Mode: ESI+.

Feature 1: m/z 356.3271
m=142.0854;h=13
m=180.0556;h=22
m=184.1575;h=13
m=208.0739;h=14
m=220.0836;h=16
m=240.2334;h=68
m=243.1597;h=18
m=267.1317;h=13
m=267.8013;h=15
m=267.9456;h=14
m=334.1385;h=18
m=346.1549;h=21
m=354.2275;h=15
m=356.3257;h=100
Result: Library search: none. No formula scored well. It comes off at 199 s.

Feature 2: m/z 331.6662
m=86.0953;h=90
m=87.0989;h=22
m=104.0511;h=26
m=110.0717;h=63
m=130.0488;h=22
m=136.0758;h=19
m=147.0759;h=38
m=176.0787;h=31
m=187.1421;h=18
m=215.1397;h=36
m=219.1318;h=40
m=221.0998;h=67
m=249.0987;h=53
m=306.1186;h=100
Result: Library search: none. No formula scored well. By mass alone: 86.0953 C5H12N+. Possible markers: 86.0953 (leucine or isoleucine immonium). It comes off at 132 s.

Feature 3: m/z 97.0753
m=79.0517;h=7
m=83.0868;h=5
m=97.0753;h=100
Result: Tentative composition C5H9N2+. May be an in-source fragment. It comes off at 600 s.

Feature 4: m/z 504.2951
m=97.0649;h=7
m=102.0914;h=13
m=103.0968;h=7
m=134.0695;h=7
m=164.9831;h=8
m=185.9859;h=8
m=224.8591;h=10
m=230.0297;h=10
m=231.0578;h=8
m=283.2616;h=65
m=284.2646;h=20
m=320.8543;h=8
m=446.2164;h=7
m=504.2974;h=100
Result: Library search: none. No formula scored well. By mass alone: 103.0968 C3H11N4+. It comes off at 310 s.

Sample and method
Source given for the study: Homo sapiens
MS platform: maXis
This injection: material: culture supernatant; strain: Lachnospiraceae sp. 5 1 57FAA; extract: SPE, 100% methanol elution; setting: anaerobic; method: C18 reverse phase, positive ESI, maXis Impact HD; medium: tryptic soy broth
Title: HMP cultures full set
Accession: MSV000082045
